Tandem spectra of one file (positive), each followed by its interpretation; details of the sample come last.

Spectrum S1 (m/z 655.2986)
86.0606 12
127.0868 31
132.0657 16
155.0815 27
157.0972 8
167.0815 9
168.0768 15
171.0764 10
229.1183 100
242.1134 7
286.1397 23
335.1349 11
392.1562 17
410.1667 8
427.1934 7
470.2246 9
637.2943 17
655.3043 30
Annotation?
By mass alone: 171.0764 C7H11N2O3+, 132.0657 C5H10NO3+, 127.0868 C6H11N2O+, 86.0606 C4H8NO+. No formula scored well. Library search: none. Eluted at 61 s.

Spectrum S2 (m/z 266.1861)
84.0813 10 C5H10N+
86.0970 2 C5H12N+
110.0716 3 C5H8N3+
122.0715 4 C6H8N3+
123.0751 4
129.1023 1
130.0864 3 C6H12NO2+
137.1073 27 C8H13N2+
144.0478 1
145.0517 1
177.1385 1
205.1698 2 C13H21N2+
220.1082 1
221.1648 44 C13H21N2O+
222.1957 1
248.1758 1
249.1340 1
266.1862 100 C14H24N3O2+ (precursor)
What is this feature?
Best ion formula, uncertain: C14H24N3O2+. Another ion of the same compound would help confirm this. Eluted at 43 s.

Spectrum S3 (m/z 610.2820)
86.0606 18 C4H8NO+
127.0867 100 C6H11N2O+
143.0816 4 C6H11N2O2+
155.0815 52 C7H11N2O2+
171.0764 21 C7H11N2O3+
189.0870 57 C7H13N2O4+
211.1078 7 C10H15N2O3+
222.1237 4
228.0978 5 C9H14N3O4+
250.1186 14 C12H16N3O3+
268.1289 16 C12H18N3O4+
286.1396 95 C12H20N3O5+
325.1506 13
422.2033 13
456.2086 17 C19H30N5O8+
553.2613 9 C24H37N6O9+
592.2728 4
610.2836 71 C26H40N7O10+ (precursor)
Best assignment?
Tentatively NCC(=O)N1CCCC1C(=O)N1CC(O)CC1C(=O)NCC(=O)N1CCCC1C(=O)N1CC(O)CC1C(=O)NCC(=O)O or a related isomer (C26H39N7O10, [M+H]+). Eluted at 48 s.
Chance of each structure for C26H39N7O10 [M+H]+: NCC(=O)N1CCCC1C(=O)N1CC(O)CC1C(=O)NCC(=O)N1CCCC1C(=O)N1CC(O)CC1C(=O)NCC(=O)O: 62%; none of these: 38%

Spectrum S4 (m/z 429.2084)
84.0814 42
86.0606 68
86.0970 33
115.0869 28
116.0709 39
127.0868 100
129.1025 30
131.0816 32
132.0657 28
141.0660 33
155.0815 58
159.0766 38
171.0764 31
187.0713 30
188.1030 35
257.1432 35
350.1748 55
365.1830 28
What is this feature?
By mass alone: 171.0764 C7H11N2O3+, 159.0766 C6H11N2O3+, 141.0660 C6H9N2O2+, 132.0657 C5H10NO3+, 131.0816 C5H11N2O2+, 129.1025 C6H13N2O+, 127.0868 C6H11N2O+, 116.0709 C5H10NO2+, 115.0869 C5H11N2O+, 86.0970 C5H12N+, 86.0606 C4H8NO+, 84.0814 C5H10N+. Possible markers: 86.0970 (leucine or isoleucine immonium), 84.0814 (lysine or pipecolate immonium). No formula scored well. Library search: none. Eluted at 54 s.

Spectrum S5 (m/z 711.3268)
86.0606 38 C4H8NO+
116.0710 42 C5H10NO2+
127.0868 100 C6H11N2O+
143.0818 16 C6H11N2O2+
155.0816 59 C7H11N2O2+
171.0765 53 C7H11N2O3+
173.0923 35 C7H13N2O3+
211.1082 10 C10H15N2O3+
229.1185 21 C10H17N2O4+
250.1186 10 C12H16N3O3+
268.1292 20 C12H18N3O4+
286.1398 80
325.1517 9
387.1873 20
408.1875 14
426.1980 25
693.3208 11 C30H45N8O11+
711.3315 88 C30H47N8O12+ (precursor)
Annotation?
Best ion formula, uncertain: C30H47N8O12+. Eluted at 49 s.
Chance of each structure for C30H46N8O12 [M+H]+: CC(O)C(NC(=O)CNC(=O)C1CC(O)CN1C(=O)C1CCCN1C(=O)CN)C(=O)N1CC(O)CC1C(=O)NCC(=O)N1CCCC1C(=O)O (in silico): 10%; none of these: 90%

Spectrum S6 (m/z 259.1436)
84.0814 41 C5H10N+
86.0970 8 C5H12N+
91.0548 26 C7H7+
112.0761 9 C6H10NO+
120.0810 29 C8H10N+
129.1024 4 C6H13N2O+
130.0653 9 C9H8N+
130.0863 4 C6H12NO2+
147.0918 3 C9H11N2+
158.0924 4
175.0867 27 C10H11N2O+
175.1186 4
186.1278 9 C13H16N+
203.0817 11 C11H11N2O2+
214.1222 3 C14H16NO+
231.1492 22 C14H19N2O+
242.1503 3
259.1440 100 C15H19N2O2+ (precursor)
What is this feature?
C15H19N2O2+; most likely C15H18N2O2 as [M+H]+. No structure assigned. Eluted at 62 s.

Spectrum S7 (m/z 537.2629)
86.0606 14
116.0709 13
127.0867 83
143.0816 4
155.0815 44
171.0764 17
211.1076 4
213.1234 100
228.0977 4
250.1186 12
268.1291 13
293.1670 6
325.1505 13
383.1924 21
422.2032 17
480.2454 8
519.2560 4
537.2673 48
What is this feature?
By mass alone: 171.0764 C7H11N2O3+, 116.0709 C5H10NO2+, 86.0606 C4H8NO+. No formula scored well. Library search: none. Eluted at 47 s.

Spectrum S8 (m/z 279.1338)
75.0269 10
84.0450 3
84.0814 4 C5H10N+
86.0606 5 C4H8NO+
86.0970 67 C5H12N+
116.0709 3
120.0810 35 C8H10N+
130.0500 17 C5H8NO3+
131.0817 5 C5H11N2O2+
132.0657 14 C5H10NO3+
132.0854 3
149.0267 8
166.0533 100 C11H6N2+•
180.1019 8 C10H14NO2+
182.0807 3
215.1391 28
261.1352 4
279.1352 58 C14H19N2O4+ (precursor)
Which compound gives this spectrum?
C14H19N2O4+; most likely C14H18N2O4 as [M+H]+. No structure assigned. Likely class: Carboxylic acids and derivatives. This scan alone may not settle the call. Eluted at 55 s.
Chance of each structure for C14H18N2O4 [M+H]+: tyrosyl-proline, NC(Cc1ccc(O)cc1)C(=O)N1CCCC1C(=O)O: 30%; none of these: 70%

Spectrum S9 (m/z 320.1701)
98.0604 8 C5H8NO+
112.0871 3 C5H10N3+
115.0868 5 C5H11N2O+
120.0809 29 C8H10N+
136.0757 3 C8H10NO+
165.0658 9 C8H9N2O2+
166.0862 15 C9H12NO2+
215.1178 10 C13H15N2O+
216.1019 4 C13H14NO2+
233.1283 15 C13H17N2O2+
243.1126 55 C14H15N2O2+
251.1501 5 C12H19N4O2+
260.1390 8 C14H18N3O2+
261.1232 61 C14H17N2O3+
285.1344 14 C15H17N4O2+
302.1609 35 C15H20N5O2+
303.1452 10 C15H19N4O3+
320.1718 100 C15H22N5O3+ (precursor)
What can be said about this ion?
Best ion formula, uncertain: C15H22N5O3+. This scan alone may not settle the call. Eluted at 63 s.
Chance of each structure for C15H21N5O3 [M+H]+: N=C(N)NCCCC1NC(=O)C(Cc2ccc(O)cc2)NC1=O: 44%; none of these: 56%

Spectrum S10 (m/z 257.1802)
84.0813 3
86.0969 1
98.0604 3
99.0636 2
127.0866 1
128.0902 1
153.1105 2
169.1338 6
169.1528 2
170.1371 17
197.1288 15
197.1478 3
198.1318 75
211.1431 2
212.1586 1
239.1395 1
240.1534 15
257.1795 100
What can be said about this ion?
Best ion formula, uncertain: C11H22N5O2+. The selected precursor is its M+1 isotope peak. Eluted at 44 s.

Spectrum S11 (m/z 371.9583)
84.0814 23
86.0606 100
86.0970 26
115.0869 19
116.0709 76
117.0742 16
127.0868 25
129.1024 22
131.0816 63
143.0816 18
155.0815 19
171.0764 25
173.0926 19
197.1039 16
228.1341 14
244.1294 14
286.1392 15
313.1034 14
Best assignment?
By mass alone: 171.0764 C7H11N2O3+, 143.0816 C6H11N2O2+, 131.0816 C5H11N2O2+, 129.1024 C6H13N2O+, 127.0868 C6H11N2O+, 116.0709 C5H10NO2+, 115.0869 C5H11N2O+, 86.0970 C5H12N+, 86.0606 C4H8NO+, 84.0814 C5H10N+. Possible markers: 86.0970 (leucine or isoleucine immonium), 84.0814 (lysine or pipecolate immonium). No formula scored well. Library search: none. Eluted at 40 s.

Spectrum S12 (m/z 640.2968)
86.0606 14 C4H8NO+
116.0709 7 C5H10NO2+
127.0868 28 C6H11N2O+
132.0657 15 C5H10NO3+
155.0816 27 C7H11N2O2+
171.0764 16 C7H11N2O3+
211.1079 5 C10H15N2O3+
229.1184 100 C10H17N2O4+
242.1130 5 C10H16N3O4+
268.1293 13
286.1396 19 C12H20N3O5+
383.1928 8
394.1717 8
399.1847 15
412.1818 7
496.2405 45 C22H34N5O8+
509.2359 7
640.2977 25 C27H42N7O11+ (precursor)
What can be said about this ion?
C27H42N7O11+; most likely C27H41N7O11 as [M+H]+. No structure assigned. Eluted at 45 s.

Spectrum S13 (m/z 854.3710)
86.0606 20 C4H8NO+
127.0868 100 C6H11N2O+
132.0655 10 C5H10NO3+
155.0816 59 C7H11N2O2+
171.0765 30 C7H11N2O3+
181.0974 12
229.1183 50
245.0951 11
250.1187 17
268.1293 18
286.1399 29
408.1878 11
440.2155 9
505.2399 10
553.2623 9
626.2607 10
790.3726 21
854.3717 66 C36H56N9O13S+ (precursor)
Identity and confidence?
Tentatively CSCCC(NC(=O)C1CC(O)CN1C(=O)CNC(=O)C1CCCN1C(=O)C1CC(O)CN1)C(=O)NCC(=O)N1CC(O)CC1C(=O)N1CCCC1C(=O)NCC(=O)O or a related isomer (C36H55N9O13S, [M+H]+). Eluted at 45 s.

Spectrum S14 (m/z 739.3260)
86.0606 24 C4H8NO+
116.0710 20 C5H10NO2+
127.0868 23 C6H11N2O+
143.0816 14 C6H11N2O2+
155.0815 20 C7H11N2O2+
171.0765 59 C7H11N2O3+
173.0922 19 C7H13N2O3+
211.1077 9 C10H15N2O3+
229.1183 26 C10H17N2O4+
268.1291 18 C12H18N3O4+
284.1242 6
286.1397 56
383.1927 100
399.1874 6
438.1983 9
496.2411 10
553.2620 86
739.3301 20 C31H47N8O13+ (precursor)
Which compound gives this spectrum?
C31H47N8O13+; most likely C31H46N8O13 as [M+H]+. No structure assigned. Eluted at 50 s.

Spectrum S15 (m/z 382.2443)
84.0813 4 C5H10N+
86.0606 4
86.0970 11 C5H12N+
110.0716 100 C5H8N3+
116.0709 4
138.0663 7 C6H8N3O+
156.0768 18 C6H10N3O2+
166.0612 39 C7H8N3O2+
178.1339 21 C10H16N3+
190.1339 5 C11H16N3+
206.1290 3
223.1554 29 C11H19N4O+
234.1237 39 C12H16N3O2+
251.1503 95 C12H19N4O2+
269.1608 54 C12H21N4O3+
347.2083 3
364.2350 4 C18H30N5O3+
382.2481 25 C18H32N5O4+ (precursor)
What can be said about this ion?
Tentatively CCC(C)C(N)C(=O)NC(Cc1cnc[nH]1)C(=O)NC(CC(C)C)C(=O)O or a related isomer (C18H31N5O4, [M+H]+). Likely class: Polypeptides. Eluted at 56 s.
Chance of each structure for C18H31N5O4 [M+H]+: CC(C)CC(N)C(=O)NC(Cc1cnc[nH]1)C(=O)NC(CC(C)C)C(=O)O: 15%; CCC(C)C(NC(=O)C(Cc1cnc[nH]1)NC(=O)C(N)CC(C)C)C(=O)O: 9%; CCC(C)C(N)C(=O)NC(Cc1cnc[nH]1)C(=O)NC(CC(C)C)C(=O)O: 5%; CCC(C)C(N)C(=O)NC(Cc1cnc[nH]1)C(=O)NC(C(=O)O)C(C)CC: 4%; none of these: 67%

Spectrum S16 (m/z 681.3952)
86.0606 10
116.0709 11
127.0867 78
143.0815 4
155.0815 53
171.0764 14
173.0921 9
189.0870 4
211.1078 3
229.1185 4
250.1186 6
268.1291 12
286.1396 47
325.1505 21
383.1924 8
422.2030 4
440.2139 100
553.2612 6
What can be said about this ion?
By mass alone: 173.0921 C7H13N2O3+, 171.0764 C7H11N2O3+, 116.0709 C5H10NO2+, 86.0606 C4H8NO+. No formula scored well. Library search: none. Eluted at 60 s.

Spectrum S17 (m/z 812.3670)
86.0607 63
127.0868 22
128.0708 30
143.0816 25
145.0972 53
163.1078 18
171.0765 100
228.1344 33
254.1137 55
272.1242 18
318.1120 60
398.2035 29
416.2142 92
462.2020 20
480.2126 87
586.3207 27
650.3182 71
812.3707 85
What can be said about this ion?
By mass alone: 171.0765 C7H11N2O3+, 163.1078 C6H15N2O3+, 145.0972 C6H13N2O2+, 143.0816 C6H11N2O2+, 128.0708 C6H10NO2+, 127.0868 C6H11N2O+, 86.0607 C4H8NO+. No formula scored well. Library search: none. Eluted at 57 s.

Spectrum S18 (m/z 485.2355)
86.0606 18 C4H8NO+
116.0709 9 C5H10NO2+
127.0867 11 C6H11N2O+
143.0815 5 C6H11N2O2+
155.0815 8 C7H11N2O2+
157.0972 6 C7H13N2O2+
171.0764 14 C7H11N2O3+
173.0921 11 C7H13N2O3+
185.0921 7 C8H13N2O3+
226.1186 14 C10H16N3O3+
242.1134 8 C10H16N3O4+
260.1241 53 C10H18N3O5+
268.1292 5 C12H18N3O4+
313.1505 6 C13H21N4O5+
339.1661 5 C15H23N4O5+
357.1768 100 C15H25N4O6+
370.1721 7 C15H24N5O6+
485.2345 13 C20H33N6O8+ (precursor)
What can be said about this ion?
C20H33N6O8+; most likely C20H32N6O8 as [M+H]+. No structure assigned. Likely class: Polypeptides. Eluted at 56 s.

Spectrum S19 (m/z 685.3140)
86.0606 33 C4H8NO+
116.0709 46 C5H10NO2+
127.0868 16 C6H11N2O+
143.0816 17 C6H11N2O2+
155.0816 12 C7H11N2O2+
171.0765 49 C7H11N2O3+
173.0922 31 C7H13N2O3+
188.1030 7 C7H14N3O3+
254.1137 14
272.1242 13
286.1398 100
369.1770 7
400.1836 9
441.2169 9
527.2464 13
539.2463 7
557.2572 22
685.3140 16 C28H45N8O12+ (precursor)
Identity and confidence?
Best ion formula, uncertain: C28H45N8O12+. This scan alone may not settle the call. Eluted at 61 s.

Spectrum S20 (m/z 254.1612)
84.0813 2
86.0969 1
98.0605 2
110.0715 2
122.0965 5 C8H12N+
125.0711 3
138.0662 3
139.1230 3
150.0912 2
166.1339 3
167.1179 24 C9H15N2O+
168.1017 1
194.1289 23 C10H16N3O+
195.1128 100 C10H15N2O2+
212.1394 3
220.1078 2
237.1347 16 C11H17N4O2+
254.1610 99 C11H20N5O2+ (precursor)
Which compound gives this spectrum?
Tentatively Verpacamide A, NC(N)=NCCCC1NC(=O)C2CCCN2C1=O or a related isomer (C11H19N5O2, [M+H]+). Eluted at 58 s.
Chance of each structure for C11H19N5O2 [M+H]+: Verpacamide A, NC(N)=NCCCC1NC(=O)C2CCCN2C1=O: 60%; none of these: 40%

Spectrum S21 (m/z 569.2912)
86.0606 23 C4H8NO+
86.0969 5 C5H12N+
116.0709 7 C5H10NO2+
127.0867 30 C6H11N2O+
132.0656 14 C5H10NO3+
143.0815 10 C6H11N2O2+
155.0815 29 C7H11N2O2+
171.0764 39 C7H11N2O3+
173.0921 5 C7H13N2O3+
189.0870 20 C7H13N2O4+
229.1183 100 C10H17N2O4+
268.1290 14 C12H18N3O4+
286.1396 38 C12H20N3O5+
287.1425 6
343.1611 5 C14H23N4O6+
383.1923 12 C17H27N4O6+
399.1873 62 C17H27N4O7+
569.2888 21 C25H41N6O9+ (precursor)
What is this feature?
C25H41N6O9+; most likely C25H40N6O9 as [M+H]+. No structure assigned. Eluted at 52 s.
Chance of each structure for C25H40N6O9 [M+H]+: CC(C)CC(NC(=O)CN)C(=O)N1CC(O)CC1C(=O)NCC(=O)N1CCCC1C(=O)N1CC(O)CC1C(=O)O (in silico): 8%; CCC(C)C(NC(=O)CN)C(=O)N1CC(O)CC1C(=O)NCC(=O)N1CCCC1C(=O)N1CC(O)CC1C(=O)O (in silico): 3%; none of these: 89%

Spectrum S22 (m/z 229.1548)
84.0814 3 C5H10N+
85.0847 1
86.0970 6 C5H12N+
99.0923 1
110.0717 1
116.0710 3 C5H10NO2+
120.0811 1
127.0868 3 C6H11N2O+
128.0905 3
129.1026 1
132.1021 3 C6H14NO2+
139.1314 1
174.0901 1
183.1493 14 C10H19N2O+
184.1528 5
211.1438 2 C11H19N2O2+
212.1476 23
229.1548 100 C11H21N2O3+ (precursor)
Which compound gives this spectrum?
Best ion formula, uncertain: C11H21N2O3+. Likely class: Carboxylic acids and derivatives. Possibly formed in the source. Eluted at 56 s.

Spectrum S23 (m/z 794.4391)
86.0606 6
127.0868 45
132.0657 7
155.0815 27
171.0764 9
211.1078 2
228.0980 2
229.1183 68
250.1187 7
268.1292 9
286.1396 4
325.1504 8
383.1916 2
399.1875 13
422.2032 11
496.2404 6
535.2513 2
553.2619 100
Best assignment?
By mass alone: 171.0764 C7H11N2O3+, 132.0657 C5H10NO3+, 127.0868 C6H11N2O+, 86.0606 C4H8NO+. No formula scored well. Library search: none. Eluted at 61 s.

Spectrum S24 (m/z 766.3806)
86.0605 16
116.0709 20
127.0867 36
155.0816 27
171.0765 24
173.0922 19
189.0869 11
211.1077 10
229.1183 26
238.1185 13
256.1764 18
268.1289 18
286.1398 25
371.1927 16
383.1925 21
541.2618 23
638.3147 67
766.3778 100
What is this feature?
By mass alone: 173.0922 C7H13N2O3+, 171.0765 C7H11N2O3+, 116.0709 C5H10NO2+, 86.0605 C4H8NO+. No formula scored well. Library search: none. Eluted at 45 s.

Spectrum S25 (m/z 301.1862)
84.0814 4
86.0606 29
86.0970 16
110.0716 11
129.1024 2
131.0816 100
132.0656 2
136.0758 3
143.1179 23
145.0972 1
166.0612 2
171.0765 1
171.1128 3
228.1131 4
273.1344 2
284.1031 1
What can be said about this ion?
By mass alone: 131.0816 C5H11N2O2+, 86.0970 C5H12N+, 86.0606 C4H8NO+. Possible markers: 86.0970 (leucine or isoleucine immonium). Ranked ion formulas (unconfirmed): C13H25N4O4+ (score 0.15, explains 86%). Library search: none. Eluted at 56 s.

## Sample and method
Organism or sample type: Alteromonas
Instrument: Q Exactive
Preparation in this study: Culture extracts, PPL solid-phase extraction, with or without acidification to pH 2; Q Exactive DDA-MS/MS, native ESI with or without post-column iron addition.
Medium: iron-supplemented medium
Extract: PPL SPE, not acidified
Genotype: wild type
Dataset: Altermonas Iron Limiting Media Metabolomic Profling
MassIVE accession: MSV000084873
